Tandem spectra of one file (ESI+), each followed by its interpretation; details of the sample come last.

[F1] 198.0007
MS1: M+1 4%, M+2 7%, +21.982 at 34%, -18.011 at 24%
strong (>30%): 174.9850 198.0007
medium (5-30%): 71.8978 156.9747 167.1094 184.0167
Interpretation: Reads as inorganic or metal-containing ion. Confidence 0.65. RT 18.6 min. CE 35.

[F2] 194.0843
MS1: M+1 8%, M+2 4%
strong (>30%): 72.0814 [C4H10N+] 123.0113 [C3H7O3S+] 194.0844 [C7H16NO3S+ (precursor)]
medium (5-30%): 71.0734 147.0803 164.0379 [C5H10NO3S+]
weak (<5%): 148.1125
Interpretation: Tentative composition C7H16NO3S+. Confidence 0.77. RT 19.0 min. CE 35.

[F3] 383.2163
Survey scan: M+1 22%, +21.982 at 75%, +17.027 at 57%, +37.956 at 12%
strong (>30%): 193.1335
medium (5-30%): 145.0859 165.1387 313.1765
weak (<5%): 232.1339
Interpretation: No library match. Formula candidates: C19H31N2O6+ 0.85. If right, neutral C19H30N2O6, [M+H]+. Assuming C19H31N2O6+: peaks explained: 313.1765 C15H25N2O5+, 232.1339 C14H18NO2+, 193.1335 C11H17N2O+, 165.1387 C10H17N2+, 145.0859 C7H13O3+. RT 18.7 min. CE 35.

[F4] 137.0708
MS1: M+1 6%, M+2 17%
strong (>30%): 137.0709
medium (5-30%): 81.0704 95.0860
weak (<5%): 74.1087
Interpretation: Composition C7H9N2O+; not identified further. A better scan would help confirm this. RT 18.9 min. CE 40.

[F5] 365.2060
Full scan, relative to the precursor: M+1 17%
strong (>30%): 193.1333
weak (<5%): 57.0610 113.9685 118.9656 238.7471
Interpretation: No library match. Formula candidates: C19H29N2O5+ 0.20. RT 18.7 min. CE 35.

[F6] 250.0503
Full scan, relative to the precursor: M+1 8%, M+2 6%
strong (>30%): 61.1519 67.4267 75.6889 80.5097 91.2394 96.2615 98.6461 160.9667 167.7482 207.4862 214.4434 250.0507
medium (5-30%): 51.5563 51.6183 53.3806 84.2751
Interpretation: Composition C7H17KNO4S+; not identified further. Another ion of the same compound would help confirm this. Much of the strong signal is not assigned to this ion. RT 18.7 min. CE 35.

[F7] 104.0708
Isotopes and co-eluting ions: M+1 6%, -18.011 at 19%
strong (>30%): 58.0659 [C3H8N+] 86.0603 [C4H8NO+] 104.0710 [C4H10NO2+ (precursor)]
medium (5-30%): 57.0341 [C3H5O+] 60.0813 [C3H10N+] 61.8997
Interpretation: [M+H]+ of C4H9NO2; a weak lead is 3-aminoisobutanoic acid, CC(CN)C(=O)O or something close to it. Confidence 0.57. RT 18.8 min. CE 35.
Candidates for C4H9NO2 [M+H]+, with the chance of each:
49% 3-aminoisobutanoic acid, CC(CN)C(=O)O
51% other

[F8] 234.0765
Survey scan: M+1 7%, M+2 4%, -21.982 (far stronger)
strong (>30%): 144.9929 [C3H6NaO3S+] 234.0765 [C7H17NNaO4S+ (precursor)]
medium (5-30%): 112.0734 [C4H11NNaO+] 186.0194
weak (<5%): 163.0030
Interpretation: [M+Na]+ of C7H17NO4S; best candidate, uncertain: C[N+](C)(CCO)CCCS(=O)(=O)[O-]. Class: Organic sulfonic acids and derivatives. Confidence 0.53. RT 19.0 min. CE 35.
Candidates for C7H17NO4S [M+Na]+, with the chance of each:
53% C[N+](C)(CCO)CCCS(=O)(=O)[O-]
47% other

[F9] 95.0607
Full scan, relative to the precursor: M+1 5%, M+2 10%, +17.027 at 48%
strong (>30%): 95.0608 [C5H7N2+ (precursor)]
medium (5-30%): 67.0548 68.0502 [C4H6N+]
weak (<5%): 83.9327
Interpretation: C5H7N2+; most likely C5H6N2 as [M+H]+. No structure assigned. Confidence 0.87. RT 18.9 min. CE 35.

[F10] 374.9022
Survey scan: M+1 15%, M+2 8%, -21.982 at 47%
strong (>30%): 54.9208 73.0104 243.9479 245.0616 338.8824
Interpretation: Reads as inorganic or metal-containing ion. Confidence 0.65. RT 19.0 min. CE 35.

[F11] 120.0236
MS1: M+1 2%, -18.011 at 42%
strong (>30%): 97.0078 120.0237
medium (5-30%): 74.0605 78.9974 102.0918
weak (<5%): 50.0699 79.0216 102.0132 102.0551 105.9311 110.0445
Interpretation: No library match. No formula scored well. RT 19.2 min. CE 35.

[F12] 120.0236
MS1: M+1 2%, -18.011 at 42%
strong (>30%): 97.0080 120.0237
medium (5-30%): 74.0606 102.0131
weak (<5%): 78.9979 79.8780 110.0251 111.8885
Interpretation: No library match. No formula scored well. Mass differences fit H2O to 102.0131. RT 18.8 min. CE 35.

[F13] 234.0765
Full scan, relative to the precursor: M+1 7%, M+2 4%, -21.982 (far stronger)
strong (>30%): 144.9929 [C3H6NaO3S+] 234.0765 [C7H17NNaO4S+ (precursor)]
medium (5-30%): 112.0734 [C4H11NNaO+] 186.0194
Interpretation: [M+Na]+ of C7H17NO4S; best candidate, uncertain: C[N+](C)(CCO)CCCS(=O)(=O)[O-]. Class: Organic sulfonic acids and derivatives. Confidence 0.53. RT 18.6 min. CE 35.
Candidates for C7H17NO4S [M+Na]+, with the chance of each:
53% C[N+](C)(CCO)CCCS(=O)(=O)[O-]
47% other

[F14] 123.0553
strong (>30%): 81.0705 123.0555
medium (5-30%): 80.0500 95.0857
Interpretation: Tentative composition C6H7N2O+. The call may need more than this one scan. The spectrum may be mixed. RT 19.1 min. CE 35.

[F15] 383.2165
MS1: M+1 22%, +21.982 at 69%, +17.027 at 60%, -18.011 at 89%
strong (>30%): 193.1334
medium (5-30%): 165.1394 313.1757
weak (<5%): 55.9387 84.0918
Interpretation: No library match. Formula candidates: C19H31N2O6+ 0.60. If right, neutral C19H30N2O6, [M+H]+. Assuming C19H31N2O6+: fragments: 313.1757 C15H25N2O5+, 193.1334 C11H17N2O+, 165.1394 C10H17N2+. RT 19.3 min. CE 35.

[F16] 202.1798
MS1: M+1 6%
strong (>30%): 102.0917 [C5H12NO+] 202.1798 [C11H24NO2+ (precursor)]
medium (5-30%): 62.0606 [C2H8NO+] 86.0048 102.0973 174.8172 174.8953 197.9476
Interpretation: Likely 4-Hydroxy-1-(2-hydroxyethyl)-2,2,6,6-tetramethylpiperidine, CC1(C)CC(O)CC(C)(C)N1CCO (C11H23NO2, [M+H]+). Confidence 0.75. RT 19.0 min. CE 35.
Candidates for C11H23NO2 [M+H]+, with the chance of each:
75% 4-Hydroxy-1-(2-hydroxyethyl)-2,2,6,6-tetramethylpiperidine, CC1(C)CC(O)CC(C)(C)N1CCO
25% other

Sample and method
Sample origin: Mus musculus
Acquired on: Thermo Q Exactive Orbitrap
Genotype: wild type
Method: HILIC, polarity switching, 13C-glucose tracing
Material: placenta
Run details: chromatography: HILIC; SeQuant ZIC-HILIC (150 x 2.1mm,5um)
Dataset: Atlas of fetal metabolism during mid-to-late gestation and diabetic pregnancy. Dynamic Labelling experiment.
